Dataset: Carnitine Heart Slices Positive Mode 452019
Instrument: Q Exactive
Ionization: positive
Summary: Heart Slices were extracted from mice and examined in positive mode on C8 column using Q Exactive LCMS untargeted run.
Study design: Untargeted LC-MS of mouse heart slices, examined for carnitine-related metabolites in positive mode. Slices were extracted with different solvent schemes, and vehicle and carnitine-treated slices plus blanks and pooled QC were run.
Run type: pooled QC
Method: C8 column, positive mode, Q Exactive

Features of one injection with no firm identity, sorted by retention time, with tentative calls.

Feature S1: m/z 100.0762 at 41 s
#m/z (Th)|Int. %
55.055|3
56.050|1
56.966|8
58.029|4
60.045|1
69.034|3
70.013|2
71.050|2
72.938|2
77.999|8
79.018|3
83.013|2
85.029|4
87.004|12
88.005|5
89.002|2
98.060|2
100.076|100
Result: Likely formula C5H9NO ([M+H]+, ion C5H10NO+).

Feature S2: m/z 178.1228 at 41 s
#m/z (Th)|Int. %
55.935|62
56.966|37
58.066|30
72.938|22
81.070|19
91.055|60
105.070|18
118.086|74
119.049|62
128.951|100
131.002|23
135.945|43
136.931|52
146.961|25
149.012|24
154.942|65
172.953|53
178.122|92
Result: Ion formula C11H16NO+; adduct and structure open. This scan alone may not settle the call. Much of the strong signal is not assigned to this ion.

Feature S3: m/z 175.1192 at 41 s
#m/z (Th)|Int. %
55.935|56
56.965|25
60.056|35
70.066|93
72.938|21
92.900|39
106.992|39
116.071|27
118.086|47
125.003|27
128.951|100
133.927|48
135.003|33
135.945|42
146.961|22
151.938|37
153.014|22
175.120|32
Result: Tentative composition C6H15N4O2+. Much of the strong signal is not assigned to this ion.

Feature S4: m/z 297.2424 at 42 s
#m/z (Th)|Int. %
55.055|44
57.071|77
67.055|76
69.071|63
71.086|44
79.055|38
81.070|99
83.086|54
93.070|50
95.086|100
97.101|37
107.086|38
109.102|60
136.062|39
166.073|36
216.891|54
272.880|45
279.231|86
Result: Small ions: 109.102 C8H13+, 107.086 C8H11+, 97.101 C7H13+, 95.086 C7H11+, 93.070 C7H9+, 83.086 C6H11+, 81.070 C6H9+, 79.055 C6H7+, 71.086 C5H11+, 69.071 C5H9+, 67.055 C5H7+, 57.071 C4H9+, 55.055 C4H7+. No formula scored well. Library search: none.

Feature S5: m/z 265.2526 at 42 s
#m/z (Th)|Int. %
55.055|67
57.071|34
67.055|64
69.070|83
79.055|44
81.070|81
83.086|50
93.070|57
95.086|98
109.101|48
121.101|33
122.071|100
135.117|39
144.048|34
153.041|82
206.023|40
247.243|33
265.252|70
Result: Neutral losses: H2O to 247.243. Small ions: 135.117 C10H15+, 121.101 C9H13+, 109.101 C8H13+, 95.086 C7H11+, 93.070 C7H9+, 83.086 C6H11+, 81.070 C6H9+, 79.055 C6H7+, 69.070 C5H9+, 67.055 C5H7+, 57.071 C4H9+, 55.055 C4H7+. No formula scored well. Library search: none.

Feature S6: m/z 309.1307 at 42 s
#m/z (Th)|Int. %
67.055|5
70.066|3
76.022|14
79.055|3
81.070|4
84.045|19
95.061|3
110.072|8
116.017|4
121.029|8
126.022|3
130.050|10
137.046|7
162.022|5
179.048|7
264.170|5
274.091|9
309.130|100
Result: Small ions: 130.050 C5H8NO3+, 110.072 C5H8N3+, 95.061 C5H7N2+, 84.045 C4H6NO+, 81.070 C6H9+, 79.055 C6H7+, 70.066 C4H8N+, 67.055 C5H7+. Often a marker: 110.072 (histidine immonium), 84.045 (glutamate or glutamine fragment), 70.066 (proline immonium); isomers are possible. No formula scored well. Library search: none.

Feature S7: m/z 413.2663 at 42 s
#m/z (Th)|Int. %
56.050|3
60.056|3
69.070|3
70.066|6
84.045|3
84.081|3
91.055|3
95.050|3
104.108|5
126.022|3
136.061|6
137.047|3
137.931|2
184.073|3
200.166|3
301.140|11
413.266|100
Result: Small ions: 104.108 C5H14NO+, 91.055 C7H7+, 84.081 C5H10N+, 84.045 C4H6NO+, 70.066 C4H8N+, 69.070 C5H9+, 56.050 C3H6N+. Often a marker: 104.108 (choline), 91.055 (benzyl or tropylium), 84.081 (lysine or pipecolate immonium); isomers are possible. No formula scored well. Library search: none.

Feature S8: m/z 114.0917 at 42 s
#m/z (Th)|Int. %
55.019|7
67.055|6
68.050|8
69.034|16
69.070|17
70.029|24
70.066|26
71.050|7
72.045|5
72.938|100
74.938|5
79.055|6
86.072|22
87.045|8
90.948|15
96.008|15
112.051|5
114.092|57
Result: Likely formula C6H11NO ([M+H]+, ion C6H12NO+).

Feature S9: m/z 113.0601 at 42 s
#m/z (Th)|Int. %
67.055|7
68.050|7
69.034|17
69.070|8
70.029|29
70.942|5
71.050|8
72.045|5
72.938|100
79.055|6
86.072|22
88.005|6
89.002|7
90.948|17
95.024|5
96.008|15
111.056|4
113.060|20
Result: Ion formula C6H9O2+; adduct and structure open. May be an in-source fragment. Much of the strong signal is not assigned to this ion.

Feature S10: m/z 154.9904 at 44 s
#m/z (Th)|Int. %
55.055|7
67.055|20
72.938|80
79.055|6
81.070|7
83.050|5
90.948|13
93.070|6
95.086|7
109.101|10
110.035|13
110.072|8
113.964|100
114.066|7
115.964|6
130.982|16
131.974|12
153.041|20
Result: Likely iron adduct ion: FeC4H7N2O+.

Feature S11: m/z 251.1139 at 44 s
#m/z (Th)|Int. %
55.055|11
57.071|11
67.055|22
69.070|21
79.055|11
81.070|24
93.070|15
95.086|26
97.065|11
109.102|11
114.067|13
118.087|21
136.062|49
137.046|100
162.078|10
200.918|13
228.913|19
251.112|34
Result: Small ions: 118.087 C5H12NO2+, 114.067 C4H8N3O+, 109.102 C8H13+, 97.065 C6H9O+, 95.086 C7H11+, 93.070 C7H9+, 81.070 C6H9+, 69.070 C5H9+, 67.055 C5H7+, 57.071 C4H9+, 55.055 C4H7+. No formula scored well. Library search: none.

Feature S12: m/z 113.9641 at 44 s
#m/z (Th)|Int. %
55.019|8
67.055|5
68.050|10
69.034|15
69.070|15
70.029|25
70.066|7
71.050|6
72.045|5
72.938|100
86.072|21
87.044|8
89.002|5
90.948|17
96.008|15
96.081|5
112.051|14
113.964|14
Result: No formula scored well. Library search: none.

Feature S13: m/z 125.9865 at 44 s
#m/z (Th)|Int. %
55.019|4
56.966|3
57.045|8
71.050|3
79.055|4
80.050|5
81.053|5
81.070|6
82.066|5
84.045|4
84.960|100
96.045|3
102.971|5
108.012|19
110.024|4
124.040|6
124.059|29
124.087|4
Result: No formula scored well. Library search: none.

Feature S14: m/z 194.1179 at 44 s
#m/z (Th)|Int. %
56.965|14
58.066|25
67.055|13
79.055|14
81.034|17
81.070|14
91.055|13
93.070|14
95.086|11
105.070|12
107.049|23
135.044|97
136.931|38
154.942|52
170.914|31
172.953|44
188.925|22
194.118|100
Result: Likely formula C11H15NO2 ([M+H]+, ion C11H16NO2+).
Peaks: 194.118 C11H16NO2+ (precursor); 135.044 C8H7O2+; 107.049 C7H7O+; 105.070 C8H9+; 95.086 C7H11+; 93.070 C7H9+; 91.055 C7H7+; 81.070 C6H9+; 81.034 C5H5O+; 79.055 C6H7+; 67.055 C5H7+; 58.066 C3H8N+

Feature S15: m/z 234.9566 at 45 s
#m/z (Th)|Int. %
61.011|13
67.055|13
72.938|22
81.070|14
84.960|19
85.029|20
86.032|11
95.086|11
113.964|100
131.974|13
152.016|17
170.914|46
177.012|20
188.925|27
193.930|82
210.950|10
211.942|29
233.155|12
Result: Reads as inorganic or metal-containing ion.
